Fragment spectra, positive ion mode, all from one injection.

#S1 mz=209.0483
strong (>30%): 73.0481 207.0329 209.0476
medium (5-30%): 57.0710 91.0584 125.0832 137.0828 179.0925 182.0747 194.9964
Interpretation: Likely siloxane background ion. This scan alone may not settle the call. Retention 14.5 min.

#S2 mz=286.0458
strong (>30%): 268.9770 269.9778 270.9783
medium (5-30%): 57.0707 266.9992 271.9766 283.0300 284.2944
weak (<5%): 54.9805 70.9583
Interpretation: Likely inorganic or metal-containing ion. Retention 14.4 min.

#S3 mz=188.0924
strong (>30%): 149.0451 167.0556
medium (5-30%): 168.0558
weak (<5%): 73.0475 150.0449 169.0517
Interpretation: Likely siloxane background ion. Retention 14.5 min.

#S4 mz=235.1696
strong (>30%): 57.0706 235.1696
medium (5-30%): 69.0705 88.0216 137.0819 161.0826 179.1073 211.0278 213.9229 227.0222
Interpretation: Ion C15H23O2+, likely [M+H]+ of C15H22O2; structure open. Retention 14.5 min.

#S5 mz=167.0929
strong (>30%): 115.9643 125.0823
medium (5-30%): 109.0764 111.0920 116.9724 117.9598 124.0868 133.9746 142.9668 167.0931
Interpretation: Tentative composition C7H11N4O+. Retention 14.4 min.
Assigned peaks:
- 167.0931 precursor
- 125.0823 C5H9N4+ (loss of C2H2O)
- 124.0868 C6H10N3+ (loss of HNCO)
- 111.0920 C6H11N2+ (loss of CN2O)
- 109.0764 C6H9N2+ (loss of CH2N2O)

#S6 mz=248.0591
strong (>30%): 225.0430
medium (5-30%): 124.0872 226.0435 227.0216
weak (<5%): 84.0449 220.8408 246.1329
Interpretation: Likely siloxane background ion. Retention 14.4 min.

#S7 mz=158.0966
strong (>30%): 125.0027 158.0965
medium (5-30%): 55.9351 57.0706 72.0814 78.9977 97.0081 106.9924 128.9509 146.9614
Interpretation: The ion is C11H12N+. This scan alone may not settle the call. Some main peaks are unassigned, so the spectrum may be mixed. Retention 14.5 min.

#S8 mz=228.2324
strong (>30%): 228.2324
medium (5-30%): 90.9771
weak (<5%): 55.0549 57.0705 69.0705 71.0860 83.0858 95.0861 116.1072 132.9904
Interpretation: Ion C14H30NO+, likely [M+H]+ of C14H29NO; structure open. Retention 14.4 min.
Possible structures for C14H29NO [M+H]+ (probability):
- 0.32 Tetradecanamide, CCCCCCCCCCCCCC(N)=O
- 0.14 NN-Dimethyllauramide, CCCCCCCCCCCC(=O)N(C)C
- 0.54 other
Assigned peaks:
- 228.2324 precursor
- 116.1072 C6H14NO+ (loss of C8H16)
- 95.0861 C7H11+ (loss of C7H19NO)
- 83.0858 C6H11+ (loss of C8H19NO)
- 71.0860 C5H11+ (loss of C9H19NO)
- 69.0705 C5H9+ (loss of C9H21NO)
- 57.0705 C4H9+ (loss of C10H21NO)
- 55.0549 C4H7+ (loss of C10H23NO)

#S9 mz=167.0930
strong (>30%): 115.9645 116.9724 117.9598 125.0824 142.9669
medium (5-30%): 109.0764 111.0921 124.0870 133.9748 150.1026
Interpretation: Tentative composition C7H11N4O+. Retention 14.6 min.

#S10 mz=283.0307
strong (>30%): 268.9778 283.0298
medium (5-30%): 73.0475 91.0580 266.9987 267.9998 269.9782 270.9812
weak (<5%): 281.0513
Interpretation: Likely inorganic or metal-containing ion. Retention 14.6 min.

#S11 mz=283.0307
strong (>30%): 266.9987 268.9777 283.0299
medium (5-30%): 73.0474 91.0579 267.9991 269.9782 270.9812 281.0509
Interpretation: Likely inorganic or metal-containing ion. Retention 14.4 min.

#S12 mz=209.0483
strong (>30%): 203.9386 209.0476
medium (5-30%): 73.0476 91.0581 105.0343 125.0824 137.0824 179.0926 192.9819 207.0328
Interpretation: Likely metal adduct ion. This scan alone may not settle the call. Retention 14.6 min.

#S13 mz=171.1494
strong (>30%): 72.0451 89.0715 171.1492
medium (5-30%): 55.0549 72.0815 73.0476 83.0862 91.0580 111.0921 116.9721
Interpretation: Ion C9H19N2O+, likely [M+H]+ of C9H18N2O; structure open. Retention 14.4 min.
Possible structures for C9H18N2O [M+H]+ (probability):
- 0.14 3-Cyclohexyl-1,1-dimethylurea, CN(C)C(=O)NC1CCCCC1
- 0.86 other
Assigned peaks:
- 171.1492 precursor
- 111.0921 C6H11N2+ (loss of C3H8O)
- 89.0715 C3H9N2O+ (loss of C6H10)
- 83.0862 C6H11+ (loss of C3H8N2O)
- 72.0815 C4H10N+ (loss of C5H9NO)
- 72.0451 C3H6NO+ (loss of C6H13N)
- 55.0549 C4H7+ (loss of C5H12N2O)

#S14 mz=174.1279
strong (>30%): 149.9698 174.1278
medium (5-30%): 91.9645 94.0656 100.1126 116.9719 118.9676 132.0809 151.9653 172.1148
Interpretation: The ion is C12H16N+. This scan alone may not settle the call. Retention 14.4 min.

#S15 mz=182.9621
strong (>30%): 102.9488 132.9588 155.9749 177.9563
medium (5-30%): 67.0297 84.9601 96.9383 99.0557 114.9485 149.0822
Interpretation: Likely inorganic or metal-containing ion. Retention 14.4 min.

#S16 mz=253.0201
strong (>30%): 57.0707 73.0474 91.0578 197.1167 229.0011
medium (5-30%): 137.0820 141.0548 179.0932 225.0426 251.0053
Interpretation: Reads as iron adduct ion (FeC7H17O4S+). Retention 14.5 min.

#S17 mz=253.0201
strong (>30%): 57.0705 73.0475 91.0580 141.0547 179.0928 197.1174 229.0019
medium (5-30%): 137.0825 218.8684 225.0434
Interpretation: Reads as iron adduct ion (FeC7H17O4S+). This scan alone may not settle the call. Retention 14.6 min.

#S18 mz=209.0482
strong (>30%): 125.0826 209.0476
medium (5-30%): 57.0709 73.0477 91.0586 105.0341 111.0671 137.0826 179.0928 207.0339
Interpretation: Likely siloxane background ion. This scan alone may not settle the call. Retention 14.4 min.

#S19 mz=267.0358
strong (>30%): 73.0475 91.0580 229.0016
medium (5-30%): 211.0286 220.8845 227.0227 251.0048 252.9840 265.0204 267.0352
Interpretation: Likely metal adduct ion. This scan alone may not settle the call. Retention 14.6 min.

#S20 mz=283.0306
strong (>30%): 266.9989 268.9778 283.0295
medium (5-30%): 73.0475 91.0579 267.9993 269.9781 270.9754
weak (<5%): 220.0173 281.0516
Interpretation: Likely inorganic or metal-containing ion. Retention 14.5 min.

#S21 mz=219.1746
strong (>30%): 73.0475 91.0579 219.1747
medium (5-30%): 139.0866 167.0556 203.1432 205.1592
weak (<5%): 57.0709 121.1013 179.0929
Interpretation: The ion is C15H23O+. This scan alone may not settle the call. Some main peaks are unassigned, so the spectrum may be mixed. Retention 14.5 min.

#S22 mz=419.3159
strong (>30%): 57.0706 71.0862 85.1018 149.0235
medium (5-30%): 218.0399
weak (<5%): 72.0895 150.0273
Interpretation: Ion C26H43O4+, likely [M+H]+ of C26H42O4; structure open. Class: Benzene and substituted derivatives. Retention 14.5 min.
Possible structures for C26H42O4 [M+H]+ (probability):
- 0.30 Diisononyl phthalate, CC(C)CCCCCCOC(=O)c1ccccc1C(=O)OCCCCCCC(C)C
- 0.05 Bis(3,5,5-trimethylhexyl) phthalate, CC(CCOC(=O)c1ccccc1C(=O)OCCC(C)CC(C)(C)C)CC(C)(C)C
- 0.03 bis(2,4-dimethylheptyl) benzene-1,2-dicarboxylate, CCCC(C)CC(C)COC(=O)c1ccccc1C(=O)OCC(C)CC(C)CCC
- 0.62 other
Assigned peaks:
- 149.0235 C8H5O3+
- 85.1018 C6H13+
- 71.0862 C5H11+
- 57.0706 C4H9+

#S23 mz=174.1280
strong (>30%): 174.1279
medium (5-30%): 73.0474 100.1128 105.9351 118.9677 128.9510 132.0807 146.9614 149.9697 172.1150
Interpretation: Tentative composition C12H16N+. This scan alone may not settle the call. Retention 14.5 min.

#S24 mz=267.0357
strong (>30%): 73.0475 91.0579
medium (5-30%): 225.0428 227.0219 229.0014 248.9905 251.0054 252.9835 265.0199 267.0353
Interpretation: Likely metal adduct ion. This scan alone may not settle the call. Retention 14.5 min.

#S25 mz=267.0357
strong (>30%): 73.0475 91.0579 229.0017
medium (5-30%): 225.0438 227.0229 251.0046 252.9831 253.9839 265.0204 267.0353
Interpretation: Likely metal adduct ion. This scan alone may not settle the call. Retention 14.4 min.

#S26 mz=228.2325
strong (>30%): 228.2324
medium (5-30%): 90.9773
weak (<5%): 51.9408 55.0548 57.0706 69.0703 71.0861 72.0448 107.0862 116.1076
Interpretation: Ion C14H30NO+, likely [M+H]+ of C14H29NO; structure open. Retention 14.5 min.
Possible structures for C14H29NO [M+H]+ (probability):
- 0.31 Tetradecanamide, CCCCCCCCCCCCCC(N)=O
- 0.14 NN-Dimethyllauramide, CCCCCCCCCCCC(=O)N(C)C
- 0.55 other
Assigned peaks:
- 228.2324 precursor
- 116.1076 C6H14NO+ (loss of C8H16)
- 107.0862 C8H11+ (loss of C6H19NO)
- 72.0448 C3H6NO+ (loss of C11H24)
- 71.0861 C5H11+ (loss of C9H19NO)
- 69.0703 C5H9+ (loss of C9H21NO)
- 57.0706 C4H9+ (loss of C10H21NO)
- 55.0548 C4H7+ (loss of C10H23NO)

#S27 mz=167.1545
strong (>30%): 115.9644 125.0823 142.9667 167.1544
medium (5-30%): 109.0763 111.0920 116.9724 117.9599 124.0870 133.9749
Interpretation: Precursor loses C4H8 to 111.0920. Low-mass fragments fit 111.0920 C6H11N2+, 109.0763 C6H9N2+. Formula: undetermined. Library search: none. Retention 14.5 min.

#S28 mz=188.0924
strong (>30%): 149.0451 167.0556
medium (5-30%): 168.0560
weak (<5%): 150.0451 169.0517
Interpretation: Likely siloxane background ion. Retention 14.4 min.

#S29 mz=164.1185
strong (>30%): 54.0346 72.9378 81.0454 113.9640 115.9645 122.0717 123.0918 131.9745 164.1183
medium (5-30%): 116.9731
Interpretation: The ion is C9H14N3+. This scan alone may not settle the call. Retention 14.6 min.

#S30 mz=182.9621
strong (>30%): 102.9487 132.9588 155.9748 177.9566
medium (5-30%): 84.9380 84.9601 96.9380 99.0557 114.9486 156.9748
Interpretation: Likely inorganic or metal-containing ion. Retention 14.5 min.

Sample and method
MS platform: Q Exactive HF
Preparation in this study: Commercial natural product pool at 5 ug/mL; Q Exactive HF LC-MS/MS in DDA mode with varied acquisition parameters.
Sample: material: commercial natural products pool; dose: 5 ug/mL; method: DDA, isolation window setting 4
Project: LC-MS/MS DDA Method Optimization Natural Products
